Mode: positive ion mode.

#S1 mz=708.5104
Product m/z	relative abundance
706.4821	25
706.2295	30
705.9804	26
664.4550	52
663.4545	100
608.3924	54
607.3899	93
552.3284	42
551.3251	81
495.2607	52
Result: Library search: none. Ranked ion formulas (unconfirmed): C46H66N3O3+, score 0.08. Retention 502 s.

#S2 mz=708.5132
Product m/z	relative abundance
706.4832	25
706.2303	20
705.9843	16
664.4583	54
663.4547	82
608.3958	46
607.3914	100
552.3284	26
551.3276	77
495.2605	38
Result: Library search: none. Ranked ion formulas (unconfirmed): C44H71NO4P+, score 0.10. Mass differences fit C2H7N to 663.4547. Retention 507 s.

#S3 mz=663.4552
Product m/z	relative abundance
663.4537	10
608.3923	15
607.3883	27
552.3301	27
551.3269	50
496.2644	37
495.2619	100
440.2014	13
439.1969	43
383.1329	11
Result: Tentative composition C42H64O4P+. The call may need more than this one scan. Retention 507 s.

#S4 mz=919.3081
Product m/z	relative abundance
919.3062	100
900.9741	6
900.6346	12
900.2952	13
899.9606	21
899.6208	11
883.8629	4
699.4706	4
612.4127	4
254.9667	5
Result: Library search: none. Formula: undetermined. Retention 524 s.

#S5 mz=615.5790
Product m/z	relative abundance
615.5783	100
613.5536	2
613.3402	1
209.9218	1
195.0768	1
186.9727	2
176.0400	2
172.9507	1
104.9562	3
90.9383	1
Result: Reads as inorganic or metal-containing ion. Retention 537 s.

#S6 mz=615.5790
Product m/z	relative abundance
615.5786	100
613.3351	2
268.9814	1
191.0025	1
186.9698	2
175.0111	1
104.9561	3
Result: Reads as inorganic or metal-containing ion. Retention 540 s.

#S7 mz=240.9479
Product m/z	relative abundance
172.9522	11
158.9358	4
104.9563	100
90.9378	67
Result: Reads as inorganic or metal-containing ion. Retention 564 s.

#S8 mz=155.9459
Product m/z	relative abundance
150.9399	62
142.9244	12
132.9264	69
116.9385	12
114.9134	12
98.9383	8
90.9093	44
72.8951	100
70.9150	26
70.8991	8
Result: Reads as inorganic or metal-containing ion. Retention 570 s.

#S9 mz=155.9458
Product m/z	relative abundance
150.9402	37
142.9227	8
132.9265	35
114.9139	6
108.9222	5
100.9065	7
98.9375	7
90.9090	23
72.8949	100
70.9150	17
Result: Reads as inorganic or metal-containing ion. Retention 571 s.

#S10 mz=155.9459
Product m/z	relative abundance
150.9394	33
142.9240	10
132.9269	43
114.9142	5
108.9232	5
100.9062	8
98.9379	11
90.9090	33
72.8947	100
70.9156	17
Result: Reads as inorganic or metal-containing ion. Retention 573 s.

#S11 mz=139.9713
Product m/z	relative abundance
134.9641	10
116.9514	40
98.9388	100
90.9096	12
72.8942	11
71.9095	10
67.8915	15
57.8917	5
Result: Reads as inorganic or metal-containing ion. Retention 575 s.

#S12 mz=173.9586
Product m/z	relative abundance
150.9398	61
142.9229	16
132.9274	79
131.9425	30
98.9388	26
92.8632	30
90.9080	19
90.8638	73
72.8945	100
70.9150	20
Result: Reads as inorganic or metal-containing ion. Retention 576 s.

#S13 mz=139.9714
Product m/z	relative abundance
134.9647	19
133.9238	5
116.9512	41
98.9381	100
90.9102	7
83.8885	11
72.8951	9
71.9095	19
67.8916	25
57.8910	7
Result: Reads as inorganic or metal-containing ion. Retention 577 s.

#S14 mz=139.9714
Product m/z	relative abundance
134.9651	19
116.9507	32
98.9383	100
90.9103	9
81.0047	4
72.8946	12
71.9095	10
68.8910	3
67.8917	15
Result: Reads as inorganic or metal-containing ion. Retention 578 s.

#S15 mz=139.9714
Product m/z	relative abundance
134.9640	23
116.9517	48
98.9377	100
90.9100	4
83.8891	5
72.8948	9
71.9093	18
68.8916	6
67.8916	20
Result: Reads as inorganic or metal-containing ion. Retention 579 s.

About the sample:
Acquired on: impact HD
Run details: run type: pooled QC
Data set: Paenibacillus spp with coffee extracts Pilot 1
Tags: Paenibacillus, Coffee
